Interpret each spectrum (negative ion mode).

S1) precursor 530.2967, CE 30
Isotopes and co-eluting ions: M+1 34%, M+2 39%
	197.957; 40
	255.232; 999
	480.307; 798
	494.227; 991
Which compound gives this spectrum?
Likely the lipid LPC 16:0 (C24H50NO7P, [M+Cl]-). tR 3.0 min.
Peaks:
  255.232: C16H31O2-

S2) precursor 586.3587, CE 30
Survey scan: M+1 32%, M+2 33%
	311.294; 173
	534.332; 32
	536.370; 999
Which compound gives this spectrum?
Tentatively the lipid LPC 20:0 (C28H58NO7P, [M+Cl]-). A better scan would help confirm this. tR 3.0 min.
Peaks:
  311.294: C20H39O2-

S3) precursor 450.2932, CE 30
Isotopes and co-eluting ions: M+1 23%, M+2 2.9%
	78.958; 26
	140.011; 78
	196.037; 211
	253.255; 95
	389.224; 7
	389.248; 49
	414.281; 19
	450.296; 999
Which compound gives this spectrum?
C22H45NO6P-; most likely C22H46NO6P as [M-H]-. No structure assigned. Likely class: Glycerophospholipids. tR 3.0 min.
Peaks:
  78.958: O3P-
  140.011: C2H7NO4P-
  196.037: C5H11NO5P-
  253.255: C17H33O- (C5H12NO5P lost)
  389.248: C20H38O5P- (C2H7NO lost)
  414.281: C22H41NO4P- (2 H2O lost)
  450.296: precursor

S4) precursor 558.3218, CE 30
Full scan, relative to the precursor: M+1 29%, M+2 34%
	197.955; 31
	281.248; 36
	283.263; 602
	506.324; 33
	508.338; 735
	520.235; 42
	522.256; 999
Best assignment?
Best ion formula, uncertain: C26H52ClNO7P-. What was isolated is the M+2 isotope of that ion. tR 3.0 min.

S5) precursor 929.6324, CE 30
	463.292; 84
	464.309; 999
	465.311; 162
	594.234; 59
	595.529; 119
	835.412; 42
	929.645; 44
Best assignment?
Tentatively the lipid LPE O-18:1 (C23H48NO6P, [2M-H]-). Another ion of the same compound would help confirm this. tR 3.0 min.

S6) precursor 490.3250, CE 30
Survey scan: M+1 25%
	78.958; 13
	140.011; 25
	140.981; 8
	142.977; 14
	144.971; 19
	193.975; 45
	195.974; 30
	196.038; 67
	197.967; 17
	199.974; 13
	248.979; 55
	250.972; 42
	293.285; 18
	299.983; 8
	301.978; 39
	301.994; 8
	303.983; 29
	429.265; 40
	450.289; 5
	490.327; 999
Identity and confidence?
Ion formula C25H49NO6P-; adduct and structure open. A better scan would help confirm this. tR 3.0 min.

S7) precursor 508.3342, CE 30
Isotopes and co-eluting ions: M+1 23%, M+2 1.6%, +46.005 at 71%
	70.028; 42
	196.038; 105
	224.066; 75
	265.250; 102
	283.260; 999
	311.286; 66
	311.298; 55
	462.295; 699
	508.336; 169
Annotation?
Best ion formula, uncertain: C25H51NO7P-. tR 3.0 min.

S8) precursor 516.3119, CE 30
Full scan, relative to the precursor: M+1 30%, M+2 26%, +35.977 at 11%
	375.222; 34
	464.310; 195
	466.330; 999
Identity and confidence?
Best ion formula, uncertain: C24H50ClNO6P-. What was isolated is the M+2 isotope of that ion. tR 3.0 min.

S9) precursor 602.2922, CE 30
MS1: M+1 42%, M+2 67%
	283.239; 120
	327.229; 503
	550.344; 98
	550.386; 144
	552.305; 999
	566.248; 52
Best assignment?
Tentatively the lipid LPC 22:6 (C30H50NO7P, [M+Cl]-). tR 3.0 min.

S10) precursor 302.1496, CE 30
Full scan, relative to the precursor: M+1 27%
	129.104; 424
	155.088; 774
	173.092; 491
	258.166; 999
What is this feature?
Best ion formula, uncertain: C16H20N3O3-. Much of the strong signal is not assigned to this ion. tR 3.0 min.

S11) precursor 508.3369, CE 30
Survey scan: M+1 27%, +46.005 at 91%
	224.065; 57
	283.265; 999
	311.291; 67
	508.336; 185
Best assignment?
C25H51NO7P-; most likely C25H52NO7P as [M-H]-. No structure assigned. Likely class: Glycerophospholipids. A better scan would help confirm this. tR 3.0 min.
Peaks:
  283.265: C18H35O2-
  508.336: precursor
Ranked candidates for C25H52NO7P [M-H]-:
  CCCCCCCCCCCCCCCCCC(=O)OCC(O)COP(=O)(O)OCCN(C)C: 43%
  something else: 57%

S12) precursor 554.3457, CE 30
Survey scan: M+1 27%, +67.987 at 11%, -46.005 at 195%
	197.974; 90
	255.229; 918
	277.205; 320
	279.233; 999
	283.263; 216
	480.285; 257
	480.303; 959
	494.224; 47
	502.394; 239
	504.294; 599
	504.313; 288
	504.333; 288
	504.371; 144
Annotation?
Best ion formula, uncertain: C26H53NO9P-. A better scan would help confirm this. Much of the strong signal is not assigned to this ion. tR 3.0 min.

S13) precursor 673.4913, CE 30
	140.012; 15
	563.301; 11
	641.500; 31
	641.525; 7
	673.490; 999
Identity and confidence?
Best ion formula, uncertain: C36H70N2O7P-. tR 3.1 min.

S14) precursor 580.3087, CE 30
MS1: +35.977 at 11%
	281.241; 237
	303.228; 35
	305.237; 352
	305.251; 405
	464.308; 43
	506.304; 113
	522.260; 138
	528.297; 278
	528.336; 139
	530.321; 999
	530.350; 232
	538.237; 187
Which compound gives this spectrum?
Best ion formula, uncertain: C26H53ClNNaO7P-. Another ion of the same compound would help confirm this. tR 3.0 min.
Peaks:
  305.251: C20H33O2-
  506.304: C22H50ClNO7P- (C4H3Na lost)

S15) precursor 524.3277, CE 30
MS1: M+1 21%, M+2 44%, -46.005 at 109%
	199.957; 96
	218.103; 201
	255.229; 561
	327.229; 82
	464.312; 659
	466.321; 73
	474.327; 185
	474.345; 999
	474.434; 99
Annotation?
Ion formula C25H51NO8P-; adduct and structure open. Another ion of the same compound would help confirm this. tR 3.0 min.

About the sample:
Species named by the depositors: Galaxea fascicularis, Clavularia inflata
Acquired on: ABI Sciex 6600 TripleTOF
Method: HILIC, negative mode
Material: whole coral holobiont
Treatment: heat stress (33 °C)
Time: 72 h
Sample: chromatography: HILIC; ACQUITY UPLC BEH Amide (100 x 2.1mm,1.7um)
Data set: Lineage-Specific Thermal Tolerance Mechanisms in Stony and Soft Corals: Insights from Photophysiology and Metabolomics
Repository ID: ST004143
